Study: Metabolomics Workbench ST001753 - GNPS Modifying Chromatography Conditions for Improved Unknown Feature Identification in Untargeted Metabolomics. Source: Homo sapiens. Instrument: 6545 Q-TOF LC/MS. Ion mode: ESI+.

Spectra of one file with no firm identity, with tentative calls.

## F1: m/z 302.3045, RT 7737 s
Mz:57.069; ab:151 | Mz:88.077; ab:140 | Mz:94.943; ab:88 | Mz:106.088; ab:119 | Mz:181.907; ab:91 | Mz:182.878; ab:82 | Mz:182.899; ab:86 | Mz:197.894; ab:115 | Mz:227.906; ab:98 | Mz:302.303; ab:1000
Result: The ion is C18H40NO2+.

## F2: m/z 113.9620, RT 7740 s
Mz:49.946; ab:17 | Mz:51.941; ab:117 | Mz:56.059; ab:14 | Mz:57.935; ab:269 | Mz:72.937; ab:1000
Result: Likely inorganic or metal-containing ion. This scan alone may not settle the call. Estimated probability 0.51.

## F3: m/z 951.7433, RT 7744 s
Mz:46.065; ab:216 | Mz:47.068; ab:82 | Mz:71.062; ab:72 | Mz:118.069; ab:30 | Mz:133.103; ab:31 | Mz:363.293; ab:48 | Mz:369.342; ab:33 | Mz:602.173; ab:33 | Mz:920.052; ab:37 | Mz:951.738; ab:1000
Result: Ion formula probably C61H100NaO6+. Another ion of the same compound would help confirm this.

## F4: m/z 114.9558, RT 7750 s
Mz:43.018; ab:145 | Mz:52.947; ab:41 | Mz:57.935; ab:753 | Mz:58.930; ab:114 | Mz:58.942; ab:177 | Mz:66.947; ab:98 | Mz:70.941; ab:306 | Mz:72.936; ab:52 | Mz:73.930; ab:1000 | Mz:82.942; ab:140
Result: Likely inorganic or metal-containing ion. Estimated probability 0.80.

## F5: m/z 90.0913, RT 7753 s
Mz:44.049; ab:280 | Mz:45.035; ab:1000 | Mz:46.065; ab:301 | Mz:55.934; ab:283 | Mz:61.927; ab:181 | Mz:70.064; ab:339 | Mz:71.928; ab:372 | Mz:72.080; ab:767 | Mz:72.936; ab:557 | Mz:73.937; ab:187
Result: Ion formula probably C4H12NO+. This spectrum alone may not be enough to confirm it. Much of the strong signal is not assigned to this ion.

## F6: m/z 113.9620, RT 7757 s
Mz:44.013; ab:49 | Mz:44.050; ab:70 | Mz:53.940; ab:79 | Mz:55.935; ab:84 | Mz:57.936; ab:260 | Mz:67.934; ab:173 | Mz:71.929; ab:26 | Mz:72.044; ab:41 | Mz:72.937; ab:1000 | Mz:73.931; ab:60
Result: Likely inorganic or metal-containing ion. Estimated probability 0.80.

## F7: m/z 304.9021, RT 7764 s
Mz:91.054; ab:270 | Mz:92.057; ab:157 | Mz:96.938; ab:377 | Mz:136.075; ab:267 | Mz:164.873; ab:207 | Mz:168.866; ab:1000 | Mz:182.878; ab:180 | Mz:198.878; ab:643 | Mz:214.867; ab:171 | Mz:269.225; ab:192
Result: Likely inorganic or metal-containing ion. This scan alone may not settle the call. Estimated probability 0.77.

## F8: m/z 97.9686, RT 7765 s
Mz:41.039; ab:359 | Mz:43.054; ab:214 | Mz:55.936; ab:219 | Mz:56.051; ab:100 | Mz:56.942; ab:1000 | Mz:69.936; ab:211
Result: Likely inorganic or metal-containing ion. Estimated probability 0.80.

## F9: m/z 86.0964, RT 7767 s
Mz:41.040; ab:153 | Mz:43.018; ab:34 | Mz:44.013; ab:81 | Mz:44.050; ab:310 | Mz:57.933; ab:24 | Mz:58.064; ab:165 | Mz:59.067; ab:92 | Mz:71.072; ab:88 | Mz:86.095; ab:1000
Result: Losses from the precursor: C2H4 to 58.064, C3H6 to 44.050. Low-mass fragments fit 58.064 C3H8N+, 44.050 C2H6N+. No confident formula. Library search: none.

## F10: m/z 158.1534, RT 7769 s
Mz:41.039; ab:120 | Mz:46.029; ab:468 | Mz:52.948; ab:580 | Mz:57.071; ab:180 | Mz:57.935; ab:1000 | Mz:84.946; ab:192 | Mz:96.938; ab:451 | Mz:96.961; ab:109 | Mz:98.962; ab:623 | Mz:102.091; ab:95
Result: Ion formula probably C9H20NO+. This spectrum alone may not be enough to confirm it. Much of the strong signal is not assigned to this ion.

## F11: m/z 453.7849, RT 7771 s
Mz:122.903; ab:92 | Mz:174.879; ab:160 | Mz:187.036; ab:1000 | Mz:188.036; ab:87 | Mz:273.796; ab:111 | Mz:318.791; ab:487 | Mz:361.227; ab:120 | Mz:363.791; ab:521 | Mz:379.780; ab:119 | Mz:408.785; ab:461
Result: Likely inorganic or metal-containing ion. Estimated probability 0.80.

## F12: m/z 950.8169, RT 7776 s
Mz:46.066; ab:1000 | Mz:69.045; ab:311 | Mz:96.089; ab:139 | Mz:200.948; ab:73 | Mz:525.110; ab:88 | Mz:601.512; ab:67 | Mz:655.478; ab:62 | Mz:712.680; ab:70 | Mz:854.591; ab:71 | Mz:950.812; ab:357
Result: Ion formula probably C61H108NO6+. Estimated probability 0.78.

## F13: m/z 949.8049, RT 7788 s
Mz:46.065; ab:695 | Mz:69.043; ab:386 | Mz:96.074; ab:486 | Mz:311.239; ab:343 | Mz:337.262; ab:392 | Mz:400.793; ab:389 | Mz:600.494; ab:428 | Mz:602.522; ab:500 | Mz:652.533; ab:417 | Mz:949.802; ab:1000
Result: Low-mass fragments fit 46.065 C2H8N+. No confident formula. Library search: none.

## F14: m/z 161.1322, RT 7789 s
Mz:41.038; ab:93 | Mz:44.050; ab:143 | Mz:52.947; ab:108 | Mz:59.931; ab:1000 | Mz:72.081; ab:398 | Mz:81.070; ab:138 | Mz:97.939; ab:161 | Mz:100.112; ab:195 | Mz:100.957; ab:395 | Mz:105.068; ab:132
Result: Ion formula probably C12H17+. This spectrum alone may not be enough to confirm it. Much of the strong signal is not assigned to this ion.

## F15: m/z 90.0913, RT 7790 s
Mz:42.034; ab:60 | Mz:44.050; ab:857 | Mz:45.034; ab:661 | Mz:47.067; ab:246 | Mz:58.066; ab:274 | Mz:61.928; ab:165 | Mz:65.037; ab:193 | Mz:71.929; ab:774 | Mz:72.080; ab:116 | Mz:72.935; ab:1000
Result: Ion C4H12NO+, likely [M+H]+ of C4H11NO; structure open. Much of the strong signal is not assigned to this ion.
